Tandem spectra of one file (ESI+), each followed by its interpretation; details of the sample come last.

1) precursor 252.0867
> 87.008 ... 2
> 103.055 ... 3
> 118.066 ... 7 [C8H8N+]
> 120.081 ... 100 [C8H10N+ phenylalanine immonium]
> 146.060 ... 18 [C9H8NO+]
> 188.070 ... 24 [C11H10NO2+]
> 192.066 ... 2
> 206.081 ... 74 [C11H12NO3+]
Likely n-carboxyacetyl-d-phenylalanine, O=C(O)CC(=O)NC(Cc1ccccc1)C(=O)O (C12H13NO5, [M+H]+). Class: Carboxylic acids and derivatives. (p = 0.75). Eluted at 1.3 min.
Candidates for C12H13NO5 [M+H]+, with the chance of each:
n-carboxyacetyl-d-phenylalanine, O=C(O)CC(=O)NC(Cc1ccccc1)C(=O)O, p=75%
something else, p=25%

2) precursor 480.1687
> 91.055 ... 30 [C7H7+]
> 119.049 ... 76 [C8H7O+]
> 137.060 ... 100 [C8H9O2+]
> 147.044 ... 67 [C9H7O2+]
> 151.075 ... 45 [C9H11O2+]
> 161.059 ... 34 [C10H9O2+]
> 162.067 ... 13
> 175.075 ... 24 [C11H11O2+]
> 179.070 ... 60 [C10H11O3+]
> 187.075 ... 17 [C12H11O2+]
> 205.086 ... 17 [C12H13O3+]
> 309.111 ... 13
> 341.137 ... 17
> 359.149 ... 19 [C20H23O6+]
Tentative composition C23H30NO8S+. (p = 0.79). Eluted at 1.2 min.

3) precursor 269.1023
> 89.040 ... 3
> 117.034 ... 12 [C8H5O+]
> 145.029 ... 55 [C9H5O2+]
> 149.060 ... 4 [C9H9O2+]
> 177.055 ... 100 [C10H9O3+]
Tentatively 1-feruloyl-glycerol, COc1cc(C=CC(=O)OCC(O)CO)ccc1O or a related isomer (C13H16O6, [M+H]+). Class: Cinnamic acids and derivatives. (p = 0.51). Eluted at 1.2 min.
Candidates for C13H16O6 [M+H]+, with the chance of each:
1-feruloyl-glycerol, COc1cc(C=CC(=O)OCC(O)CO)ccc1O, p=42%
something else, p=58%

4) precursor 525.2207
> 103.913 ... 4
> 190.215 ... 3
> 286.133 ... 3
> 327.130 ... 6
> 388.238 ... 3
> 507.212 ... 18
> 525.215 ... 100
Neutral losses: H2O to 507.212. Ranked ion formulas (unconfirmed): C26H34N2NaO8+ 0.12. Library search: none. Eluted at 1.5 min.

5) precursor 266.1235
> 55.055 ... 7 [C4H7+]
> 81.071 ... 18 [C6H9+]
> 83.086 ... 9 [C6H11+]
> 87.008 ... 88 [C3H3O3+]
> 99.081 ... 12 [C6H11O+]
> 105.019 ... 100 [C3H5O4+]
> 109.065 ... 15 [C7H9O+]
> 112.112 ... 22
> 123.044 ... 77 [C7H7O2+]
> 127.075 ... 36 [C7H11O2+]
> 129.139 ... 17
> 145.086 ... 16 [C7H13O3+]
> 222.112 ... 31
> 231.086 ... 79 [C10H15O6+]
Tentative composition C10H20NO7+. (p = 0.88). Eluted at 1.3 min.

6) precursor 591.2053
> 91.962 ... 3
> 175.036 ... 7 [C8H8NaO3+]
> 219.063 ... 7 [C10H12NaO4+]
> 232.070 ... 48 [C11H13NaO4+•]
> 283.748 ... 3
> 351.104 ... 23
> 363.106 ... 3 [C16H20NaO8+]
> 365.119 ... 13
> 381.118 ... 3 [C18H21O9+]
> 429.152 ... 9 [C21H26NaO8+]
> 565.885 ... 3
> 591.203 ... 100 [precursor]
Tentatively Citrusin B, COc1cc(C(O)C(CO)Oc2c(OC)cc(C=CCO)cc2OC)ccc1OC1OC(CO)C(O)C(O)C1O or a related isomer (C27H36O13, [M+Na]+). Class: Lignan glycosides. (p = 0.60). Eluted at 1.3 min.
Candidates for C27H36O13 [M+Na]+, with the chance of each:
Citrusin B, COc1cc(C(O)C(CO)Oc2c(OC)cc(C=CCO)cc2OC)ccc1OC1OC(CO)C(O)C(O)C1O, p=60%
something else, p=40%

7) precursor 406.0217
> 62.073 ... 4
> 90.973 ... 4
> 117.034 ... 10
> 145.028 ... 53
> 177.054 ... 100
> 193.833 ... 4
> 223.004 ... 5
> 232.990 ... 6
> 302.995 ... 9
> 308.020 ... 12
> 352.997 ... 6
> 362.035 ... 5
No confident formula. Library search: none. Eluted at 1.5 min.

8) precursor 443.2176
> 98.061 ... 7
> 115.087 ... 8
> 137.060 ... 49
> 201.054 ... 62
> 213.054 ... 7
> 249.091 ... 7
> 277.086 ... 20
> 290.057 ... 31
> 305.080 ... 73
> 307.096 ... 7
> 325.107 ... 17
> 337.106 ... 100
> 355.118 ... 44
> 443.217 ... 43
Tentative composition C24H31N2O6+. Eluted at 1.5 min.

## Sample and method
Sample origin: Solanum tuberosum
Instrument: Orbitrap
Material: tuber skin (periderm)
Extract: methanol with 1% acetic acid
Tags: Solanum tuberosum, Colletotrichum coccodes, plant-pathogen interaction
